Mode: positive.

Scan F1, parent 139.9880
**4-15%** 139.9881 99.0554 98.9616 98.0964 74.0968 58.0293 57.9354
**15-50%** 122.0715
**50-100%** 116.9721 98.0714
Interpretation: Formula: undetermined. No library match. Eluted at 706 s.

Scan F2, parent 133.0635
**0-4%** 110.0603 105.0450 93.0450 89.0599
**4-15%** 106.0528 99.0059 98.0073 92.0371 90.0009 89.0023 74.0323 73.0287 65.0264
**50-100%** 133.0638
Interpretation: Precursor loses HCN to 106.0528. Fragments with one fitting formula: 105.0450 C6H5N2+, 93.0450 C5H5N2+. Formula: undetermined. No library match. Eluted at 707 s.

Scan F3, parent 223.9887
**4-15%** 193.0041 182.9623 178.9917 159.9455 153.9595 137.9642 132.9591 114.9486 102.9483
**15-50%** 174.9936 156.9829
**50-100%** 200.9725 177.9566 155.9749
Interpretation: Reads as inorganic or metal-containing ion. Estimated probability 0.80. Eluted at 708 s.

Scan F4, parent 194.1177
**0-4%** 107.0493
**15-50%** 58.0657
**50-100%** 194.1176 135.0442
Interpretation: [M]+ of C11H16NO2; a weak lead is (4-carboxyphenyl)methyl-trimethylazanium, C[N+](C)(C)Cc1ccc(C(=O)O)cc1 or something close to it. Estimated probability 0.52. Eluted at 709 s.
Chance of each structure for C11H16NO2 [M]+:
(4-carboxyphenyl)methyl-trimethylazanium, C[N+](C)(C)Cc1ccc(C(=O)O)cc1, p=0.35
(3-carboxyphenyl)methyl-trimethylazanium, C[N+](C)(C)Cc1cccc(C(=O)O)c1, p=0.06
not listed, p=0.59
Assigned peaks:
194.1176 C11H16NO2+ (precursor)
135.0442 C8H7O2+
107.0493 C7H7O+
58.0657 C3H8N+

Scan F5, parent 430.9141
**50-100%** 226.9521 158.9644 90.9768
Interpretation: Likely salt cluster ion: C6H6O12Na7+. Estimated probability 0.84. Eluted at 711 s.

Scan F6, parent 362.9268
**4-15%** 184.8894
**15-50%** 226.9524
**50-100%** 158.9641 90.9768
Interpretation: Reads as inorganic or metal-containing ion. Estimated probability 0.80. Eluted at 711 s.

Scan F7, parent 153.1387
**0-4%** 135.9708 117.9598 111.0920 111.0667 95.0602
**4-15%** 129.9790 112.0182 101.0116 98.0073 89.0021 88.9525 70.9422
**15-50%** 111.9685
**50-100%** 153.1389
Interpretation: Ion formula C9H17N2+; adduct and structure open. A better scan would help confirm this. Eluted at 711 s.

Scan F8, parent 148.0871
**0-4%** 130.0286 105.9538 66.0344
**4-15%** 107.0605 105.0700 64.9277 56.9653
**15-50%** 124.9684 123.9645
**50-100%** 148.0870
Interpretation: Tentative composition C8H10N3+. Eluted at 712 s.

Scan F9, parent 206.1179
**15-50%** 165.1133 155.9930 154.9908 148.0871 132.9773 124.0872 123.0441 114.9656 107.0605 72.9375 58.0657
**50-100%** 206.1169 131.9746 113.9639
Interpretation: Tentative composition C12H16NO2+. This spectrum alone may not be enough to confirm it. Much of the strong signal is not assigned to this ion. Eluted at 712 s.

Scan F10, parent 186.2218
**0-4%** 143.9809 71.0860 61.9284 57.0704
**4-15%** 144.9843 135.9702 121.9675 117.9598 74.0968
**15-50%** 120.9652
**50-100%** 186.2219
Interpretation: Tentative composition C12H28N+. Eluted at 713 s.

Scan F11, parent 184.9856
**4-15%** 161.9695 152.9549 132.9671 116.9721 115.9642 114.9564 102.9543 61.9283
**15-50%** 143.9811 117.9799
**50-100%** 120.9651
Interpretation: Reads as inorganic or metal-containing ion. Estimated probability 0.80. Eluted at 713 s.

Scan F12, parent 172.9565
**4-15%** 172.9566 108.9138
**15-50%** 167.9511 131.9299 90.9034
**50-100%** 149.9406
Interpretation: Reads as inorganic or metal-containing ion. Estimated probability 0.80. Eluted at 714 s.

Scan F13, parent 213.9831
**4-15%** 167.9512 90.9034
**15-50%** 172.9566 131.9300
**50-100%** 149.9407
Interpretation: Reads as inorganic or metal-containing ion. Estimated probability 0.80. Eluted at 715 s.

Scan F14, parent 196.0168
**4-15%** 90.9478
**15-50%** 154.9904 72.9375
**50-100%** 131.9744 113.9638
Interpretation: Reads as inorganic or metal-containing ion. Estimated probability 0.80. Eluted at 716 s.

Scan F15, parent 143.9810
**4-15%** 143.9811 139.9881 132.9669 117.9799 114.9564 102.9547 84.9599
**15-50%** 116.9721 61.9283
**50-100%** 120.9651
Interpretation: Reads as inorganic or metal-containing ion. Estimated probability 0.80. Eluted at 716 s.

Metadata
Mass spectrometer: Q Exactive
Run type: blank
Study: Cheese culture extracts 20190516
Repository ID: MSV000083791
